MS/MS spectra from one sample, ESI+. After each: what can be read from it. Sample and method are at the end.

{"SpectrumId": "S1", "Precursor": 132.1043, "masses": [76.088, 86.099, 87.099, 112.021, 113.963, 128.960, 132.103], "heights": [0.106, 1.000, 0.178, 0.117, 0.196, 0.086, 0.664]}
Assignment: C6H14NO2+; most likely C6H13NO2 as [M+H]+. No structure assigned. This scan alone may not settle the call. RT 7.1 min.
Chance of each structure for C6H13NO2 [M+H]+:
  Leucine, CC(C)CC(N)C(=O)O, p=0.21
  Isoleucine, CCC(C)C(N)C(=O)O, p=0.03
  none of these, p=0.76
Peak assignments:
  m/z 86.099 C5H12N+ (CH2O2 lost)
  m/z 132.103 C6H14NO2+ (precursor)

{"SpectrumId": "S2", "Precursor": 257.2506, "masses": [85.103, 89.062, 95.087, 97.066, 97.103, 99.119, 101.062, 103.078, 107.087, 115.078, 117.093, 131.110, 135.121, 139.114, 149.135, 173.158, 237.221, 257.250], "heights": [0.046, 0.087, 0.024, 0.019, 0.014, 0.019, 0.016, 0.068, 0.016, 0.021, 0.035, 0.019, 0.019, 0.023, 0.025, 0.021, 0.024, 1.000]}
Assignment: The ion is C16H33O2+. This scan alone may not settle the call. RT 7.6 min.
Chance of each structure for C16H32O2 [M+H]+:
  Methyl pentadecanoate, CCCCCCCCCCCCCCC(=O)OC, p=0.19
  9,13-dimethyltetradecanoic acid, CC(C)CCCC(C)CCCCCCCC(=O)O, p=0.04
  Palmitic acid, CCCCCCCCCCCCCCCC(=O)O, p=0.03
  none of these, p=0.74
Peak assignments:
  m/z 85.103 C6H13+
  m/z 95.087 C7H11+
  m/z 97.066 C6H9O+
  m/z 97.103 C7H13+
  m/z 99.119 C7H15+
  m/z 101.062 C5H9O2+
  m/z 103.078 C5H11O2+
  m/z 107.087 C8H11+
  m/z 115.078 C6H11O2+
  m/z 117.093 C6H13O2+
  m/z 139.114 C9H15O+
  m/z 257.250 C16H33O2+ (precursor)

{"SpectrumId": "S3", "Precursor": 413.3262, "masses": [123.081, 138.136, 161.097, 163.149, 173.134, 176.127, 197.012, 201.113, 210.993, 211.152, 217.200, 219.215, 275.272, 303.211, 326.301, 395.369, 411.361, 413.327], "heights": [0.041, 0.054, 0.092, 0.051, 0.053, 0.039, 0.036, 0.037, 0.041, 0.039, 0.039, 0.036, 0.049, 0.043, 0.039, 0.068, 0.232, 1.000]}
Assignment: No confident formula. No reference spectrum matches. RT 7.2 min.

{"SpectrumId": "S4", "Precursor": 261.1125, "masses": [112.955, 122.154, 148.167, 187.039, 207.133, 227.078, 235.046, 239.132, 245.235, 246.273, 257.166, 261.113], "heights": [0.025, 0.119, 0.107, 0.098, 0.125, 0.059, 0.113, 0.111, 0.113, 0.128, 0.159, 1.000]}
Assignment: The ion is C13H18NaO4+. Another ion of the same compound would help confirm this. RT 7.4 min.

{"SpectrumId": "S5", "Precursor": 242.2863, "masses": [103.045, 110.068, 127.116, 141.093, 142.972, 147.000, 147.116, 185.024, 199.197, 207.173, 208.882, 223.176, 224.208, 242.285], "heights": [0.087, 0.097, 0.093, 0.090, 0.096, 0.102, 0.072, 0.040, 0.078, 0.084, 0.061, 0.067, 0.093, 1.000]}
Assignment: Ion formula probably C16H36N+. RT 7.6 min.

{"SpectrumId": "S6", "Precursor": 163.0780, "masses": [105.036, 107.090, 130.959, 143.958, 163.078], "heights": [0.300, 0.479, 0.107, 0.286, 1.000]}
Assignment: Ion formula probably C10H11O2+. This scan alone may not settle the call. RT 7.7 min.

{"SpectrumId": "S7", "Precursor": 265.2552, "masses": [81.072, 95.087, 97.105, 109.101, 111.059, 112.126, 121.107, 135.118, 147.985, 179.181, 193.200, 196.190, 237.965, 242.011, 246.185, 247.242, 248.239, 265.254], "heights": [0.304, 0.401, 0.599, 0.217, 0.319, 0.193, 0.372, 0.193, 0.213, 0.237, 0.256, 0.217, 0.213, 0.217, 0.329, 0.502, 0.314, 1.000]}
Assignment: Ion formula probably C18H33O+. Much of the strong signal is not assigned to this ion. RT 7.8 min.

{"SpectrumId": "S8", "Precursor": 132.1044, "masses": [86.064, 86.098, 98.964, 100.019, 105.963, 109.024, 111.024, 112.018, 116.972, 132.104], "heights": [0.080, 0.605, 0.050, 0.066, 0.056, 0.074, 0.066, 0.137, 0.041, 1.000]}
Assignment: Mass differences fit CH2O2 to 86.098. By mass alone: 86.098 C5H12N+. Often a marker: 86.098 (leucine or isoleucine immonium); isomers are possible. No confident formula. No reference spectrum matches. RT 7.8 min.

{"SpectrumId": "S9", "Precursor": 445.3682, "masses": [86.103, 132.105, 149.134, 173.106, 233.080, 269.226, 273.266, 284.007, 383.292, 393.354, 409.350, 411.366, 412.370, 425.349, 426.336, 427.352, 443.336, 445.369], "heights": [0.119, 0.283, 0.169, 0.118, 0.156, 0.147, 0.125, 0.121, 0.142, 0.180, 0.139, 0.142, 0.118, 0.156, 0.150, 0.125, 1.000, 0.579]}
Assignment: Mass differences fit 2 H2O to 409.350. By mass alone: 149.134 C11H17+. No confident formula. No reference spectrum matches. RT 7.4 min.

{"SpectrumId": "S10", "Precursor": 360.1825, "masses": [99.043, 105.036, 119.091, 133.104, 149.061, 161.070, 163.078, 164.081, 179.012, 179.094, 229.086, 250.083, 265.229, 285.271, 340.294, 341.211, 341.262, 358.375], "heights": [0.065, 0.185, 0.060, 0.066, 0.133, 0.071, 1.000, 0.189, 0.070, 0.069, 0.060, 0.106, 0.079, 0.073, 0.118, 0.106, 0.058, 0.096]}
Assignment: Ion formula probably C20H26NO5+. RT 7.4 min.
Peak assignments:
  m/z 99.043 C5H7O2+
  m/z 133.104 C10H13+
  m/z 149.061 C9H9O2+
  m/z 163.078 C10H11O2+
  m/z 179.094 C7H15O5+
  m/z 229.086 C14H13O3+

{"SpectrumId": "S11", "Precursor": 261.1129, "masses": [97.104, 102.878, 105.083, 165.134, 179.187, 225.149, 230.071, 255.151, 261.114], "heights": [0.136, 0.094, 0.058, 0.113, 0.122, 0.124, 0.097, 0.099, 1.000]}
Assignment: The ion is C13H18NaO4+. Another ion of the same compound would help confirm this. RT 7.5 min.

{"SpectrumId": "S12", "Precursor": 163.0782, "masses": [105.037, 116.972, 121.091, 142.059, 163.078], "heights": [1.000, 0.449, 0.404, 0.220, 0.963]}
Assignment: The ion is C10H11O2+. This scan alone may not settle the call. Much of the strong signal is not assigned to this ion. RT 7.4 min.

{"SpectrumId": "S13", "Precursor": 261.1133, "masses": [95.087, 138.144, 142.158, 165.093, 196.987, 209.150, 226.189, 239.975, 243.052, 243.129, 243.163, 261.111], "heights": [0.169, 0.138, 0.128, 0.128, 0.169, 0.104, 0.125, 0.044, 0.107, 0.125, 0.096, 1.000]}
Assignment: Ion formula probably C13H18NaO4+. Another ion of the same compound would help confirm this. RT 7.6 min.

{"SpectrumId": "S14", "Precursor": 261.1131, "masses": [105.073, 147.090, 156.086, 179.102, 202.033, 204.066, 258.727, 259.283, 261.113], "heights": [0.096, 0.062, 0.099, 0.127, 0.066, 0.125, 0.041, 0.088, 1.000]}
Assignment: The ion is C13H18NaO4+. Another ion of the same compound would help confirm this. RT 7.6 min.

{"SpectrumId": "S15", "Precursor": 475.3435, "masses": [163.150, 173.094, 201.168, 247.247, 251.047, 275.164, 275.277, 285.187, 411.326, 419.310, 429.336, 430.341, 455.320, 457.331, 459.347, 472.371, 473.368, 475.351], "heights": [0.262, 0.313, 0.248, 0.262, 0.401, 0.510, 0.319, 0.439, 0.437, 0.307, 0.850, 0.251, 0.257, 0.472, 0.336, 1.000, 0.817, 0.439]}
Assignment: Ion formula probably C29H47O5+. RT 7.7 min.

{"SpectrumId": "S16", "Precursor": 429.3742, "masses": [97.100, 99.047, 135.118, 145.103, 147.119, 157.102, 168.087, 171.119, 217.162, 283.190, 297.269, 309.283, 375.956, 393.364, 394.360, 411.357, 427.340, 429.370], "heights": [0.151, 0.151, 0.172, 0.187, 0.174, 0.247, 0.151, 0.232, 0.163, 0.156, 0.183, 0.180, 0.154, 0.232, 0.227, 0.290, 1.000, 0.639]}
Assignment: By mass alone: 145.103 C11H13+. No confident formula. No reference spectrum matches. RT 7.8 min.

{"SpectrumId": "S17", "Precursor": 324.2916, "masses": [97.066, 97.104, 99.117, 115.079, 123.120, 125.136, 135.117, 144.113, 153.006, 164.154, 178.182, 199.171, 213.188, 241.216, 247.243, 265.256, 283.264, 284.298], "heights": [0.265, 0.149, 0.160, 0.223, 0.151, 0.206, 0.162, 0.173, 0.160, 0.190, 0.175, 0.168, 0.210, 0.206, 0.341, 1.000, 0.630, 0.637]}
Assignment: Ion formula probably C20H38NO2+. RT 7.8 min.
Peak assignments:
  m/z 97.066 C6H9O+
  m/z 99.117 C7H15+
  m/z 123.120 C9H15+
  m/z 135.117 C10H15+
  m/z 199.171 C12H23O2+
  m/z 213.188 C13H25O2+
  m/z 241.216 C15H29O2+ (C5H9N lost)
  m/z 247.243 C18H31+ (C2H7NO2 lost)
  m/z 265.256 C18H33O+ (C2H5NO lost)
  m/z 283.264 C18H35O2+ (C2H3N lost)

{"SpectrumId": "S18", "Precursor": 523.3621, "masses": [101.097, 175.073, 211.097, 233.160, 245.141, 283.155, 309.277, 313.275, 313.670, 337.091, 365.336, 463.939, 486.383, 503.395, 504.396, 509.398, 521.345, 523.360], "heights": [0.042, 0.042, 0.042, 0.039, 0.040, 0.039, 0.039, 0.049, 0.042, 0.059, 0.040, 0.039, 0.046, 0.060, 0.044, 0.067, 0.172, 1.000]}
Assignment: Ion formula probably C28H52NaO7+. Another ion of the same compound would help confirm this. RT 7.8 min.

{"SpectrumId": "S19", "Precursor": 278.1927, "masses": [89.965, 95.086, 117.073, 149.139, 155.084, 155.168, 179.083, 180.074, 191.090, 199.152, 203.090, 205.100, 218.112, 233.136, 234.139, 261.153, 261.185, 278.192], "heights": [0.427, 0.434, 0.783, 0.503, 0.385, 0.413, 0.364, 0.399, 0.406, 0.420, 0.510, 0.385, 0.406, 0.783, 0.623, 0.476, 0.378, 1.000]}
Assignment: The ion is C20H24N+. RT 7.6 min.

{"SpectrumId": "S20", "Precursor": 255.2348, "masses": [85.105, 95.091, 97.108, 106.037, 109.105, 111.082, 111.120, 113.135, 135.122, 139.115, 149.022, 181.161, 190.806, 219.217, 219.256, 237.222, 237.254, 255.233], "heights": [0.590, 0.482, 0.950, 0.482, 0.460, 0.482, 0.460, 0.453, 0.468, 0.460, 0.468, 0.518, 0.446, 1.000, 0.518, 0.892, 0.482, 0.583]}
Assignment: Ion formula probably C16H31O2+. Much of the strong signal is not assigned to this ion. RT 7.2 min.

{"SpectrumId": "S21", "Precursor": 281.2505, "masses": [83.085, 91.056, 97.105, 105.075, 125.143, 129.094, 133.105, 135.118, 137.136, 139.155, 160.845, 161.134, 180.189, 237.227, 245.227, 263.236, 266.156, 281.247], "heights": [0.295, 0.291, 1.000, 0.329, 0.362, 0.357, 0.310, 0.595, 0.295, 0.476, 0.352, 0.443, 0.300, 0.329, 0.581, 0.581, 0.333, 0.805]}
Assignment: Ion formula probably C18H33O2+. Much of the strong signal is not assigned to this ion. RT 7.4 min.

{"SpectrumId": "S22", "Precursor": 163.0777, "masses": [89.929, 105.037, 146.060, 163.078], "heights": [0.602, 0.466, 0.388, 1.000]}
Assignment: The ion is C10H11O2+. This scan alone may not settle the call. RT 7.6 min.

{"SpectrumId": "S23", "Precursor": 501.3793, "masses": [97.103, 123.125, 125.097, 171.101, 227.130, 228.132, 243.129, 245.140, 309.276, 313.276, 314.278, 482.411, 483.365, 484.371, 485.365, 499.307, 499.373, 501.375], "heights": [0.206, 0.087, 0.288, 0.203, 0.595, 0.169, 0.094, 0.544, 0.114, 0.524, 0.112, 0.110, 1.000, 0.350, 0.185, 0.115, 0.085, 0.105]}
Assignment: The ion is C28H53O7+. Another ion of the same compound would help confirm this. RT 7.8 min.
Peak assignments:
  m/z 97.103 C7H13+
  m/z 125.097 C8H13O+
  m/z 171.101 C9H15O3+
  m/z 227.130 C12H19O4+
  m/z 245.140 C12H21O5+
  m/z 313.276 C19H37O3+

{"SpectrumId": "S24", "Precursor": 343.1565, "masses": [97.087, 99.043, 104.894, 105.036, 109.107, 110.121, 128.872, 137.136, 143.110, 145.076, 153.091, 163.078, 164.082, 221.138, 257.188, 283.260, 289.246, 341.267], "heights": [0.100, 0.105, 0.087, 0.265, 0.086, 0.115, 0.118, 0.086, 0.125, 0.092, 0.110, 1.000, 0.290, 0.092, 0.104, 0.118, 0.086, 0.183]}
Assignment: Likely Di(propylene glycol) dibenzoate, CC(COCC(C)OC(=O)c1ccccc1)OC(=O)c1ccccc1 or a close isomer (C20H22O5, [M+H]+). RT 7.2 min.
Chance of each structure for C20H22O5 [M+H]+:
  Di(propylene glycol) dibenzoate, CC(COCC(C)OC(=O)c1ccccc1)OC(=O)c1ccccc1, p=0.43
  3-(3-benzoyloxypropoxy)propyl benzoate, O=C(OCCCOCCCOC(=O)c1ccccc1)c1ccccc1, p=0.06
  2-(2-benzoyloxypropoxy)propyl benzoate, CC(COC(=O)c1ccccc1)OCC(C)OC(=O)c1ccccc1, p=0.06
  none of these, p=0.45
Peak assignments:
  m/z 99.043 C5H7O2+
  m/z 105.036 C7H5O+
  m/z 153.091 C9H13O2+
  m/z 163.078 C10H11O2+

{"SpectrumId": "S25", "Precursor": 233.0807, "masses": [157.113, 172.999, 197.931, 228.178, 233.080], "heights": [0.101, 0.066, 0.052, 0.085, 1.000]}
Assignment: Ion formula probably C13H13O4+. May be an in-source fragment. RT 7.7 min.

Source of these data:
Source: Homo sapiens
MS platform: maXis
Preparation in this study: Swab samples, reversed-phase C18 column, positive ion mode LC-MS on a maXis qTOF instrument.
This injection: method: C18 column, positive mode, maXis; material: skin swab, foot
Study: Surferbiome Morocco
MassIVE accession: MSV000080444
